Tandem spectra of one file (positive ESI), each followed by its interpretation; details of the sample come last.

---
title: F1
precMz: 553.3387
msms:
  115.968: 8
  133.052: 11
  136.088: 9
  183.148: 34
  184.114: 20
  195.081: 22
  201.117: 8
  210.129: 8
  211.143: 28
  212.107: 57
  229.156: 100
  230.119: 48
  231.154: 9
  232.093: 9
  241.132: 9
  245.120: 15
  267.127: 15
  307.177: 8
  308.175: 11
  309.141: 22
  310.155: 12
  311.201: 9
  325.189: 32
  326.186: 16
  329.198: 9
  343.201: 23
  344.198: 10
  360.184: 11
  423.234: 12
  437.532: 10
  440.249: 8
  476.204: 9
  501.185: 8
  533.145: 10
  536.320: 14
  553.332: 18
Ion C26H45N6O7+, likely [M+H]+ of C26H44N6O7; structure open. A better scan would help confirm this. tR 143 s.
Fragment ions: 553.332 = C26H45N6O7+ (precursor); 440.249 = C20H34N5O6+; 325.189 = C15H25N4O4+; 308.175 = C14H22N5O3+; 267.127 = C8H19N4O6+; 241.132 = C15H17N2O+; 232.093 = C8H14N3O5+; 231.154 = C8H19N6O2+; 230.119 = C14H16NO2+; 212.107 = C14H14NO+; 211.143 = C11H19N2O2+; 210.129 = C15H16N+; 195.081 = C14H11O+; 184.114 = C13H14N+; 183.148 = C10H19N2O+
Chance of each structure for C26H44N6O7 [M+H]+: CC(C)CC(N)C(=O)N1CCCC1C(=O)NC(C(=O)N1CCCC1C(=O)NC(CCC(N)=O)C(=O)O)C(C)C (0.27); CCC(C)C(N)C(=O)N1CCCC1C(=O)NC(C(=O)N1CCCC1C(=O)NC(CCC(N)=O)C(=O)O)C(C)C (in silico) (0.06); none of these (0.67)

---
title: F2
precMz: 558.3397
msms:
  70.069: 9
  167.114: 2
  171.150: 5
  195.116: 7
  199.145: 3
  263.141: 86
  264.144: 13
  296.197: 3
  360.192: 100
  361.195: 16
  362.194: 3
Tentative composition C28H44N7O5+. Another ion of the same compound would help confirm this. tR 162 s.
Fragment ions: 360.192 = C19H26N3O4+; 195.116 = C15H15+; 171.150 = C9H19N2O+

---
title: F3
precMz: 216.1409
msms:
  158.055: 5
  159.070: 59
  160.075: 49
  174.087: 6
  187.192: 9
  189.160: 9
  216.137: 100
Ion C14H18NO+, likely [M+H]+ of C14H17NO; structure open. tR 193 s.

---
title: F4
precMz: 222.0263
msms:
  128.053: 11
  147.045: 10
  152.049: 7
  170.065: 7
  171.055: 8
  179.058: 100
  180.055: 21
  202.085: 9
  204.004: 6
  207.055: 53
Likely calcium adduct ion: CaC9H12NOS+. A better scan would help confirm this. tR 202 s.

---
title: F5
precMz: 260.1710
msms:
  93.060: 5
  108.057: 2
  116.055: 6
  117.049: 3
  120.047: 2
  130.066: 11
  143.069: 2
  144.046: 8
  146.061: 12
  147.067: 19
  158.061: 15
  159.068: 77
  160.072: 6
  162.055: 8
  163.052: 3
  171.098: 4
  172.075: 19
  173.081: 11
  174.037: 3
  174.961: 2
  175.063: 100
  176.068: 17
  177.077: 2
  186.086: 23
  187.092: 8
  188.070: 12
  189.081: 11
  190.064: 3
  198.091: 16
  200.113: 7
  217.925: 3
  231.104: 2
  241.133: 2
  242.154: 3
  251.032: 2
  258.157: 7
Likely calcium adduct ion: CaC15H26N+. tR 220 s.

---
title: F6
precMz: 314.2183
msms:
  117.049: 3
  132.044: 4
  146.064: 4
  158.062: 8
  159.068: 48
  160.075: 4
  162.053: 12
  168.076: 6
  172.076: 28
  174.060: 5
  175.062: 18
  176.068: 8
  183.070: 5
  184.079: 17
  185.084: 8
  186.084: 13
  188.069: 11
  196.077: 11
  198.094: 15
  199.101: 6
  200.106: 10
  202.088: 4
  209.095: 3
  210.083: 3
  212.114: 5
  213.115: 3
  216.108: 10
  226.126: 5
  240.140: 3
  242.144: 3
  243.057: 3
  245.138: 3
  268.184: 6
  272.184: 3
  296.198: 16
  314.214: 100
Likely calcium adduct ion: CaC17H33NNa+. tR 278 s.

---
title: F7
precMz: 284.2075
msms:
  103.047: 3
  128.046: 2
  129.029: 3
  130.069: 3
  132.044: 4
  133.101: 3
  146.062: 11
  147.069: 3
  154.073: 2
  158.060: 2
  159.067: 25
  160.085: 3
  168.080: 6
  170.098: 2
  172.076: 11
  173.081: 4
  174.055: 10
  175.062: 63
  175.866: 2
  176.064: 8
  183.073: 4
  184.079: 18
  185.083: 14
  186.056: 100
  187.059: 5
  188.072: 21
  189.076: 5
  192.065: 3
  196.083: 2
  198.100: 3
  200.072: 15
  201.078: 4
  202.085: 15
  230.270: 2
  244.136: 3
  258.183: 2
Likely calcium adduct ion: CaC15H32O2+. A better scan would help confirm this. tR 285 s.

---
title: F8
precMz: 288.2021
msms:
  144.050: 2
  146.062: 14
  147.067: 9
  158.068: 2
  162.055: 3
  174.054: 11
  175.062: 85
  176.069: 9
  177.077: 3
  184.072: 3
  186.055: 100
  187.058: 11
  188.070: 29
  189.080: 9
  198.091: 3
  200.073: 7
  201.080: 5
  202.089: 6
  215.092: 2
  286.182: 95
Likely calcium adduct ion: CaC17H30N+. tR 290 s.

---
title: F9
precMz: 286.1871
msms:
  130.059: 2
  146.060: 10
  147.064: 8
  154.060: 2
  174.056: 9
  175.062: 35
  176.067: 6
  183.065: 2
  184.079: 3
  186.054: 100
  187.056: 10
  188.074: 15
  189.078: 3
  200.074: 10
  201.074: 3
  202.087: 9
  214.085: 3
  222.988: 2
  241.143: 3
Likely calcium adduct ion: CaC15H29NNa+. tR 297 s.

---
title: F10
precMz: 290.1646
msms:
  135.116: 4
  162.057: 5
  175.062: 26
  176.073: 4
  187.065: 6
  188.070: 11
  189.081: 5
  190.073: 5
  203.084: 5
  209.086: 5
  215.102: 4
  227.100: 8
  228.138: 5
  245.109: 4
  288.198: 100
Tentative composition C14H20N5O2+. Much of the strong signal is not assigned to this ion. tR 318 s.

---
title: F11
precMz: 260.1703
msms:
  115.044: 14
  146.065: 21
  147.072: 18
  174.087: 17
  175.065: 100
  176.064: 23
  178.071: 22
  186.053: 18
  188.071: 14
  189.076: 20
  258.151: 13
Likely calcium adduct ion: CaC15H26N+. A better scan would help confirm this. tR 324 s.

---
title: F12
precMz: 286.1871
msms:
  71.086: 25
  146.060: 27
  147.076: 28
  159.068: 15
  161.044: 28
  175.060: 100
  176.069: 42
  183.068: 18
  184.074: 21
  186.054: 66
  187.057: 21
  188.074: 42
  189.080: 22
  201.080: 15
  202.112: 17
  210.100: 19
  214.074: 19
Likely calcium adduct ion: CaC17H28N+. A better scan would help confirm this. tR 399 s.

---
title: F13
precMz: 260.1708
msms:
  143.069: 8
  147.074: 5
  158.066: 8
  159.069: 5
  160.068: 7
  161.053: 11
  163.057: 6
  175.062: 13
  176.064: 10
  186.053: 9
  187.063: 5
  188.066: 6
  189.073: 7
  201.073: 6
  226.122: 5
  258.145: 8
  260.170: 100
Likely calcium adduct ion: CaC15H26N+. A better scan would help confirm this. tR 415 s.

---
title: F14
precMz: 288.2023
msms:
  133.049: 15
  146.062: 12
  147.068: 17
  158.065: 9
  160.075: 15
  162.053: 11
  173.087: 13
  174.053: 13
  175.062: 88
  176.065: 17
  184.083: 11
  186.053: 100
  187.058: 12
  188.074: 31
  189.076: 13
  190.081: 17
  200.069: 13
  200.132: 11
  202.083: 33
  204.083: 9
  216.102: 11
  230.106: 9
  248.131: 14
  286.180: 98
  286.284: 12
Likely calcium adduct ion: CaC17H30N+. tR 430 s.

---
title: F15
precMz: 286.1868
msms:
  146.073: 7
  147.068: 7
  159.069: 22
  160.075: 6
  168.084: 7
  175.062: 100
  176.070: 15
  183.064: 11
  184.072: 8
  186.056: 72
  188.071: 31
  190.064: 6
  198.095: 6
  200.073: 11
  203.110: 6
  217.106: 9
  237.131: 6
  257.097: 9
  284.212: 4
Likely calcium adduct ion: CaC17H28N+. tR 432 s.

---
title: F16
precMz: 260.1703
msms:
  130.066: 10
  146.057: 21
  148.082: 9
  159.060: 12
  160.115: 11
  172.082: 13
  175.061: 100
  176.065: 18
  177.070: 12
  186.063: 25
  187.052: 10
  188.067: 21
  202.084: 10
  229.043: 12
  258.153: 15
Likely calcium adduct ion: CaC15H26N+. A better scan would help confirm this. tR 436 s.

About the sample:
Organism or sample type: Pseudomonas aeruginosa
Mass spectrometer: microTOF LC
This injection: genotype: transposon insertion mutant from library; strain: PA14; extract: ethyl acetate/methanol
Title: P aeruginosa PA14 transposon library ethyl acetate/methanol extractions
